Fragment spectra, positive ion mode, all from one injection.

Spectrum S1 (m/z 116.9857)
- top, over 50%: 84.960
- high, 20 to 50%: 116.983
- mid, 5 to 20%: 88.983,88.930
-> Reads as inorganic or metal-containing ion. (p = 0.80). It comes off at 0.1 min.

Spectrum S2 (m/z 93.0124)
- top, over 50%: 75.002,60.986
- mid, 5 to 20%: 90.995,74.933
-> Likely formula CH4N2OS ([M+H]+, ion CH5N2OS+). (p = 0.84). It comes off at 0.1 min.
Ranked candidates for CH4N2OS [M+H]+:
hydroxythiourea, NC(=S)NO 0.11
diazenyl-methyl-oxidosulfanium, C[S+]([O-])N=N 0.07
hydroxy (1E)-N-aminomethanimidothioate, NN=CSO 0.04
hydroxy carbamimidothioate, N=C(N)SO 0.03
methoxysulfanyldiazene, COSN=N 0.03
other 0.72

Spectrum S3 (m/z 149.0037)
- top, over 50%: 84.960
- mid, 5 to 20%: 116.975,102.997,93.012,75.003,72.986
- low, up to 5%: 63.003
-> Reads as inorganic or metal-containing ion. (p = 0.80). It comes off at 0.1 min.

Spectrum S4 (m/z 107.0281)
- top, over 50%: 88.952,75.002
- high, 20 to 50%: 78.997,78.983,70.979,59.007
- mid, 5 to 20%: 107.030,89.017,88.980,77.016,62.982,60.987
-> Neutral losses: H2O to 89.017, C2H4 to 78.997, CH4O to 75.002, C2H6O to 60.987. It comes off at 0.1 min.

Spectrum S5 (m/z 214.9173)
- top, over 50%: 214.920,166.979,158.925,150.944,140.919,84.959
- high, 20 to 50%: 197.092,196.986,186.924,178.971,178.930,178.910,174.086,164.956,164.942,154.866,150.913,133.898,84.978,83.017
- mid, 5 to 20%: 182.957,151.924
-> Reads as inorganic or metal-containing ion. A better scan would help confirm this. (p = 0.74). It comes off at 0.1 min.

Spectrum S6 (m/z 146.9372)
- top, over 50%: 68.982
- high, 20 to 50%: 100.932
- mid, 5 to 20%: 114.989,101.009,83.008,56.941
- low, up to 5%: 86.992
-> Reads as inorganic or metal-containing ion. (p = 0.80). It comes off at 0.2 min.

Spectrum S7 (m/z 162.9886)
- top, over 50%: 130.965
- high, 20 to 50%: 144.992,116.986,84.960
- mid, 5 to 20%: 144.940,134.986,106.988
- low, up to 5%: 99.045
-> Reads as inorganic or metal-containing ion. (p = 0.80). It comes off at 0.2 min.

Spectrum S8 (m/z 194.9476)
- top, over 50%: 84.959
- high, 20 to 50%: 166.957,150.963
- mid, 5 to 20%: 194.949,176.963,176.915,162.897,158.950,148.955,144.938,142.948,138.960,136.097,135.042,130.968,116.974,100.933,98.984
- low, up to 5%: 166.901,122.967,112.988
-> Reads as inorganic or metal-containing ion. (p = 0.80). It comes off at 0.2 min.

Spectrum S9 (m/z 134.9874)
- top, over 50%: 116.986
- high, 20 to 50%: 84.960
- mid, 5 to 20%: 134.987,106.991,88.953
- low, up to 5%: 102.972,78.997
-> Reads as inorganic or metal-containing ion. (p = 0.80). It comes off at 0.2 min.

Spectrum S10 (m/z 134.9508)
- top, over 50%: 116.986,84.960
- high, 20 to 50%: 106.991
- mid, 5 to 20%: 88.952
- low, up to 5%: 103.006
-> Reads as inorganic or metal-containing ion. (p = 0.80). It comes off at 0.3 min.

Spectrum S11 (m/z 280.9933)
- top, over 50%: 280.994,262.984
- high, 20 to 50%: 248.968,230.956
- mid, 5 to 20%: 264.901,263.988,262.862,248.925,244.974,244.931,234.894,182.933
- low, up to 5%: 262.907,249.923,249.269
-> Neutral losses: CH4O to 248.968. Formula candidates: C11H10BrN2O2+ (36% of fragment height); C5H11KN2O7P+ (44% of fragment height). It comes off at 0.3 min.

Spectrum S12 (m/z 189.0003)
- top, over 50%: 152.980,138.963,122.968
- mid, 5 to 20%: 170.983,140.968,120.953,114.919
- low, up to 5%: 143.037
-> Reads as metal adduct ion. (p = 0.56). It comes off at 0.4 min.

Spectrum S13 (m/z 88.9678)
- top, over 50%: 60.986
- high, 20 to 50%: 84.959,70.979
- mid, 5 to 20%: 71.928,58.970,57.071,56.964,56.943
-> Reads as inorganic or metal-containing ion. (p = 0.80). It comes off at 0.4 min.

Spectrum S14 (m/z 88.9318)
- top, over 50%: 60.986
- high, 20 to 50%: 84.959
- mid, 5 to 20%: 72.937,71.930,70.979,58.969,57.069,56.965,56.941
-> Reads as inorganic or metal-containing ion. (p = 0.80). It comes off at 0.6 min.

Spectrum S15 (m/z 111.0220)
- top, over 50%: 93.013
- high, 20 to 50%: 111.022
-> Tentative composition CH7N2O2S+. This ion alone may not settle the call. (p = 0.58). It comes off at 0.6 min.

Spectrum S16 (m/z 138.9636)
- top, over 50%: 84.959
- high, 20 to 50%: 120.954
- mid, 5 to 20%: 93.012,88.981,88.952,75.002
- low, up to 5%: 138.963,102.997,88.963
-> Reads as inorganic or metal-containing ion. (p = 0.80). It comes off at 0.7 min.

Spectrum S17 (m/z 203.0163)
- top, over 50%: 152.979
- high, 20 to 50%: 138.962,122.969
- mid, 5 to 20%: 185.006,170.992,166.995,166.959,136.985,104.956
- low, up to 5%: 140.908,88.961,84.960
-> Reads as inorganic or metal-containing ion. (p = 0.80). It comes off at 0.7 min.

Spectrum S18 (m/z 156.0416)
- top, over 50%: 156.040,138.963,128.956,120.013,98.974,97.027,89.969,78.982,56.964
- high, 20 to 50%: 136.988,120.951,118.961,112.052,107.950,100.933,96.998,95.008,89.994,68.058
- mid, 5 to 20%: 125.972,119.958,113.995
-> Neutral losses: C3H6 to 113.995, CO2 to 112.052. It comes off at 0.8 min.

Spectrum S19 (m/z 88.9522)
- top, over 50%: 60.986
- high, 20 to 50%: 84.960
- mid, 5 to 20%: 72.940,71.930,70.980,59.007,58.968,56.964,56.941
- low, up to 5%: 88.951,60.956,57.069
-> Reads as inorganic or metal-containing ion. (p = 0.80). It comes off at 0.8 min.

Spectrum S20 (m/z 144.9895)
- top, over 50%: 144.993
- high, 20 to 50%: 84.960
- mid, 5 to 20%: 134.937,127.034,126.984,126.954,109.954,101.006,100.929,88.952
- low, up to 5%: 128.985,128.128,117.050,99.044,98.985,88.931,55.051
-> Reads as inorganic or metal-containing ion. A better scan would help confirm this. (p = 0.62). It comes off at 0.8 min.

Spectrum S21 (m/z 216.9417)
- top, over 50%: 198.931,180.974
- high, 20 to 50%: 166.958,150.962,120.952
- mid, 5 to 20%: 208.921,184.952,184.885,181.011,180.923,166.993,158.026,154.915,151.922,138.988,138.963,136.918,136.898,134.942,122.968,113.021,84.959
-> Reads as inorganic or metal-containing ion. (p = 0.80). It comes off at 0.9 min.

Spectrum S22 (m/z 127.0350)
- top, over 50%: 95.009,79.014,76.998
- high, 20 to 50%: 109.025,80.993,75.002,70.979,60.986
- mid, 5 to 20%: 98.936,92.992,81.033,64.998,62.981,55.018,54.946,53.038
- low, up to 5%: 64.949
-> Reads as magnesium adduct ion (MgC3H7N2O2+). (p = 0.71). It comes off at 0.9 min.

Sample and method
Mass spectrometer: 6545 Q-TOF LC/MS
Sample metadata: run type: blank
Project: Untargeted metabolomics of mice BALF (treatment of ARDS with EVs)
